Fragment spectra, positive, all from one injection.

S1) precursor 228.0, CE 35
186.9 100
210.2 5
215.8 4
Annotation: Reads as inorganic or metal-containing ion. tR 42.9 min.

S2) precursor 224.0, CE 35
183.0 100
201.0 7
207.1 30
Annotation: Reads as inorganic or metal-containing ion. The spectrum may be mixed. tR 43.3 min.

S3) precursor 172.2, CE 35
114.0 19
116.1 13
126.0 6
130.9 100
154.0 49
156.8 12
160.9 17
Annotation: Ion formula probably C10H22NO+. tR 44.7 min.

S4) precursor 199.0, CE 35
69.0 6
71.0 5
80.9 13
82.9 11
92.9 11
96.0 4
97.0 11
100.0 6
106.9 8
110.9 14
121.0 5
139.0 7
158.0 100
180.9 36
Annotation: Reads as inorganic or metal-containing ion. tR 44.5 min.

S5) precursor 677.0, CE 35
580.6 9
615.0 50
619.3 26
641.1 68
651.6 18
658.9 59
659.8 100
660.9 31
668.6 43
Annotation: Reads as inorganic or metal-containing ion. tR 44.6 min.

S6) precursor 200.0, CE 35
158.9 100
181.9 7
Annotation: Reads as inorganic or metal-containing ion. tR 44.9 min.

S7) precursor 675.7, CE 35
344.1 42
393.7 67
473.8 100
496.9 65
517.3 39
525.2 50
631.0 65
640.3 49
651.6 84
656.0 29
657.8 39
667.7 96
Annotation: Reads as inorganic or metal-containing ion. tR 45.1 min.

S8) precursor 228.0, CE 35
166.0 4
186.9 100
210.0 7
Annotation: Reads as inorganic or metal-containing ion. tR 45.2 min.

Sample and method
Acquired on: LTQ-FT (Thermo Fisher Scientific)
This injection: blank injection
Project: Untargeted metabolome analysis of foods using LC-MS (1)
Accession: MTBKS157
